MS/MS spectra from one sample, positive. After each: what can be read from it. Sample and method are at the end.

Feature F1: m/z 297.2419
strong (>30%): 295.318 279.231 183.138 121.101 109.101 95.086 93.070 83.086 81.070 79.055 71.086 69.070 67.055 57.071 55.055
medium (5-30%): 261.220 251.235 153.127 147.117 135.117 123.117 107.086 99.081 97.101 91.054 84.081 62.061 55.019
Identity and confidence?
Losses from the precursor: H2O to 279.231, 2 H2O to 261.220. Small ions: 135.117 C10H15+, 123.117 C9H15+, 121.101 C9H13+, 109.101 C8H13+, 107.086 C8H11+, 99.081 C6H11O+, 97.101 C7H13+, 95.086 C7H11+, 93.070 C7H9+, 91.054 C7H7+, 84.081 C5H10N+, 83.086 C6H11+, 81.070 C6H9+, 79.055 C6H7+, 71.086 C5H11+, 69.070 C5H9+, 67.055 C5H7+, 62.061 C2H8NO+, 57.071 C4H9+, 55.055 C4H7+, 55.019 C3H3O+. Commonly read as 91.054 (benzyl or tropylium), 84.081 (lysine or pipecolate immonium), though other structures fit. Formula: undetermined. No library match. RT = 3.1 min

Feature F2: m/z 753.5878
strong (>30%): 694.512 611.539 361.273 184.073 146.982 [C2H5NaO4P+] 95.086 [C7H11+] 86.097 [C5H12N+] 81.070 [C6H9+] 79.055 [C6H7+] 71.086 [C5H11+] 69.070 [C5H9+] 67.055 [C5H7+] 57.071 [C4H9+] 55.055 [C4H7+]
medium (5-30%): 753.589 [C41H83N2NaO6P+ precursor] 612.543 570.521 [C36H69NNaO2+ (C5H14NO4P lost)] 392.292 362.276 121.101 [C9H13+] 105.070 [C8H9+] 97.102 [C7H13+] 93.070 [C7H9+] 91.055 [C7H7+] 85.102 [C6H13+] 83.086 [C6H11+] 71.074 57.034 [C3H5O+]
Annotation?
Probably SM 36:1;O2, C41H83N2O6P, as [M+Na]+. Another ion of the same compound would help confirm this. RT = 4.0 min

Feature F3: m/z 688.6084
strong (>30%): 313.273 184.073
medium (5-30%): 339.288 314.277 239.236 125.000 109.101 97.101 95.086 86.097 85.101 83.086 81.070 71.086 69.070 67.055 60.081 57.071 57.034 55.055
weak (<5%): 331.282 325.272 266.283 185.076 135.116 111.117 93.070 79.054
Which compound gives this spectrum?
Small ions: 109.101 C8H13+, 97.101 C7H13+, 95.086 C7H11+, 86.097 C5H12N+, 85.101 C6H13+, 83.086 C6H11+, 81.070 C6H9+, 71.086 C5H11+, 69.070 C5H9+, 67.055 C5H7+, 60.081 C3H10N+, 57.071 C4H9+, 57.034 C3H5O+, 55.055 C4H7+. Formula: undetermined. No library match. RT = 4.3 min

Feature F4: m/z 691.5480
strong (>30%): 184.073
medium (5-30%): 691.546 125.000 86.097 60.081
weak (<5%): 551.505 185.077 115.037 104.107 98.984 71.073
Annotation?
A weak lead: PC O-30:1, C38H76NO7P, [M+H]+. The selected precursor is its M+1 isotope peak. RT = 4.1 min

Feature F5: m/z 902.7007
strong (>30%): 184.073 [C5H15NO4P+] 86.097 [C5H12N+]
medium (5-30%): 125.000 [C2H6O4P+]
weak (<5%): 843.615 604.534 603.533 602.522 601.517 185.077 146.982 109.101 104.107 98.984 97.102 95.086 93.070 91.055 87.100 83.086 81.070 79.055 71.086 71.073 69.070 67.055 [C5H7+]
What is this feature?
C54H97NO7P+; most likely C54H96NO7P as [M+H]+. No structure assigned. A better scan would help confirm this. RT = 4.0 min

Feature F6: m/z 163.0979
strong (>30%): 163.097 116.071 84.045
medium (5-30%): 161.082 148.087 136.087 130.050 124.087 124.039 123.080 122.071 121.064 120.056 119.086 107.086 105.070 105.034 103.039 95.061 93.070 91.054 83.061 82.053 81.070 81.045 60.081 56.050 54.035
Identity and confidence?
Ion formula probably C8H11N4+. A better scan would help confirm this. RT = 3.8 min

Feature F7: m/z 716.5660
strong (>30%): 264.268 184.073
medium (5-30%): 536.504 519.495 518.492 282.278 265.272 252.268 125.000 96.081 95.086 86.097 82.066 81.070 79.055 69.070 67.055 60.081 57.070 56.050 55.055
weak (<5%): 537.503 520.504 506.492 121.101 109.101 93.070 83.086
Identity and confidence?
Losses from the precursor: C6H12O6 to 536.504. Small ions: 96.081 C6H10N+, 95.086 C7H11+, 86.097 C5H12N+, 82.066 C5H8N+, 81.070 C6H9+, 79.055 C6H7+, 69.070 C5H9+, 67.055 C5H7+, 60.081 C3H10N+, 57.070 C4H9+, 56.050 C3H6N+, 55.055 C4H7+. Formula: undetermined. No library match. RT = 3.6 min

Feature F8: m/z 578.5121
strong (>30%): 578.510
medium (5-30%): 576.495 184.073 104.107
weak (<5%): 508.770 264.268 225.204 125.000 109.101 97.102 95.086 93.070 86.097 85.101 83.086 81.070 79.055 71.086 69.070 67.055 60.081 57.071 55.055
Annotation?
Small ions: 109.101 C8H13+, 104.107 C5H14NO+, 97.102 C7H13+, 95.086 C7H11+, 93.070 C7H9+, 86.097 C5H12N+, 85.101 C6H13+, 83.086 C6H11+, 81.070 C6H9+, 79.055 C6H7+, 71.086 C5H11+, 69.070 C5H9+, 67.055 C5H7+, 60.081 C3H10N+, 57.071 C4H9+, 55.055 C4H7+. Commonly read as 104.107 (choline), though other structures fit. Formula: undetermined. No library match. RT = 3.9 min

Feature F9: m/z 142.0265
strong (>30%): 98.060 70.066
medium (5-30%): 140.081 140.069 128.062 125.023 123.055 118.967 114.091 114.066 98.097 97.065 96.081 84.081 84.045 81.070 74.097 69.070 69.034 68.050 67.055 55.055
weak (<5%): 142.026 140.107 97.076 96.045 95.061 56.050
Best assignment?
Small ions: 69.034 C4H5O+. Formula: undetermined. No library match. RT = 3.1 min

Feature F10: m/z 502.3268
strong (>30%): 443.253 [C21H41NaO6P+ (C3H9N lost)] 104.107 [C5H14NO+] 86.097 [C5H12N+]
medium (5-30%): 502.329 [C24H50NNaO6P+ precursor] 459.247 445.269 [C21H43NaO6P+ (C3H7N lost)] 444.256 361.273 120.966 105.110 95.086 [C7H11+] 93.070 [C7H9+] 81.070 [C6H9+] 71.073 67.055 [C5H7+] 60.081 [C3H10N+]
weak (<5%): 461.264 363.287 [C21H40NaO3+ (C3H10NO3P lost)] 362.276 164.008 [C2H8NNaO4P+] 146.982 [C2H5NaO4P+] 125.000 107.086 91.055 [C7H7+] 79.055 69.071 [C5H9+] 57.070 55.055
Identity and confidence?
C24H50NNaO6P+; most likely C24H50NO6P as [M+Na]+. No structure assigned. Likely class: Glycerophospholipids. RT = 3.0 min

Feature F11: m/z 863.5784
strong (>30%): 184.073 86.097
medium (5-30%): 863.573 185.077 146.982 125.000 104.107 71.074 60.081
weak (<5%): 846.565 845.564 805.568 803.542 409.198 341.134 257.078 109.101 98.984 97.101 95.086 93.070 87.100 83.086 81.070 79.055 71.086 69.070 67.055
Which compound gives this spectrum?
Small ions: 104.107 C5H14NO+, 86.097 C5H12N+, 60.081 C3H10N+. Formula: undetermined. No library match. RT = 4.3 min

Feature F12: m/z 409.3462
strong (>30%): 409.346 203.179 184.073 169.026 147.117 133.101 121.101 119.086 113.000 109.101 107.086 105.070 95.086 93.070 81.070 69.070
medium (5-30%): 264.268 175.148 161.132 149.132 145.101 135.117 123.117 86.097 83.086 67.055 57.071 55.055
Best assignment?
Small ions: 161.132 C12H17+, 149.132 C11H17+, 147.117 C11H15+, 145.101 C11H13+, 135.117 C10H15+, 133.101 C10H13+, 123.117 C9H15+, 121.101 C9H13+, 119.086 C9H11+, 109.101 C8H13+, 107.086 C8H11+, 105.070 C8H9+, 95.086 C7H11+, 93.070 C7H9+, 86.097 C5H12N+, 83.086 C6H11+, 81.070 C6H9+, 69.070 C5H9+, 67.055 C5H7+, 57.071 C4H9+, 55.055 C4H7+. Formula: undetermined. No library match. RT = 3.3 min

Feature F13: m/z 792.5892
strong (>30%): 184.073 [C5H15NO4P+] 86.097 [C5H12N+]
medium (5-30%): 125.000 [C2H6O4P+] 60.081 [C3H10N+]
weak (<5%): 732.500 185.077 146.982 104.107 98.984 87.100 71.086 71.073 57.071
Which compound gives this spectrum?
Probably PC O-38:6, C46H82NO7P, as [M+H]+. RT = 4.1 min

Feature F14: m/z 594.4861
strong (>30%): 104.107 [C5H14NO+]
medium (5-30%): 594.487 [C32H69NO6P+ precursor] 184.073 [C5H15NO4P+] 125.000 [C2H6O4P+] 105.111 86.097 [C5H12N+] 71.086 [C5H11+] 60.081 [C3H10N+] 57.071 [C4H9+]
weak (<5%): 411.382 264.269 185.077 155.010 98.984 [H4O4P+] 95.086 88.040 87.100 85.102 [C6H13+] 81.070 71.073 69.070 67.055 60.045 58.066 57.034 55.055
Annotation?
Probably LPC O-24:0, C32H68NO6P, as [M+H]+. RT = 3.8 min

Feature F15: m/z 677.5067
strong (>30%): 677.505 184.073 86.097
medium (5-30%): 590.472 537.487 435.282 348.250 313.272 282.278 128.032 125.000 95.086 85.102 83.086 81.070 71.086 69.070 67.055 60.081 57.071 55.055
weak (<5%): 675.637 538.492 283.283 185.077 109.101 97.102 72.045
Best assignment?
Small ions: 95.086 C7H11+, 86.097 C5H12N+, 85.102 C6H13+, 83.086 C6H11+, 81.070 C6H9+, 71.086 C5H11+, 69.070 C5H9+, 67.055 C5H7+, 60.081 C3H10N+, 57.071 C4H9+, 55.055 C4H7+. Formula: undetermined. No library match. RT = 3.9 min

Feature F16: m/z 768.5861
strong (>30%): 184.073 [C5H15NO4P+] 86.097 [C5H12N+]
medium (5-30%): 709.512 185.077 146.982 125.000 [C2H6O4P+] 83.086 [C6H11+] 71.086 [C5H11+] 71.073 69.070 [C5H9+] 67.055 [C5H7+] 60.081 [C3H10N+] 57.071 [C4H9+] 55.055 [C4H7+]
weak (<5%): 768.588 [C44H83NO7P+ precursor] 711.520 710.513 627.532 563.537 341.303 98.985 97.102 [C7H13+] 95.086 [C7H11+] 91.055 87.100 85.102 81.070 [C6H9+] 57.034
What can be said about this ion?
Ion formula probably C44H83NO7P+. Likely class: Glycerophospholipids. RT = 3.7 min

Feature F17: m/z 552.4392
strong (>30%): 184.073 [C5H15NO4P+] 104.107 [C5H14NO+] 86.097 [C5H12N+]
medium (5-30%): 552.444 [C29H63NO6P+ precursor] 369.335 125.000 [C2H6O4P+] 105.110 98.984 [H4O4P+] 88.040 [C3H6NO2+] 60.081 [C3H10N+] 57.071 [C4H9+]
weak (<5%): 449.303 411.382 185.077 155.010 106.050 95.086 87.100 85.101 83.086 81.070 71.086 [C5H11+] 71.074 69.070 67.055 60.045 58.066 56.050
Identity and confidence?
A weak lead: LPC O-21:0, C29H62NO6P, [M+H]+. RT = 3.3 min

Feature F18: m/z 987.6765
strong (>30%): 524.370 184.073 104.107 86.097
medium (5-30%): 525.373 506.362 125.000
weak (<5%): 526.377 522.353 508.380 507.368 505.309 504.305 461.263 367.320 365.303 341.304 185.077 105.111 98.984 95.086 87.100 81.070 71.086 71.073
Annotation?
Small ions: 104.107 C5H14NO+, 86.097 C5H12N+. Commonly read as 104.107 (choline), though other structures fit. Formula: undetermined. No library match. RT = 3.0 min

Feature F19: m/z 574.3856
strong (>30%): 184.073 104.107 [C5H14NO+] 86.097 [C5H12N+]
medium (5-30%): 574.386 [C28H58NNaO7P+ precursor] 514.299 513.294 146.982 [C2H5NaO4P+] 125.000 105.110 71.073 60.081 [C3H10N+]
weak (<5%): 572.368 556.374 389.305 185.077 98.984 95.086 93.070 91.055 88.040 87.100 83.086 81.070 79.055 69.070 67.055 57.071 55.055
Which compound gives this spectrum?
Probably PC O-20:0, C28H58NO7P, as [M+Na]+. Another ion of the same compound would help confirm this. RT = 3.1 min

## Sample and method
Organism: Mus musculus
Instrument: Q Exactive Plus
Sample metadata: treatment: carnitine; material: large intestine tissue; health: acute Chagas disease (T. cruzi infected); time: 10 days of treatment; intestine segment position: B
Data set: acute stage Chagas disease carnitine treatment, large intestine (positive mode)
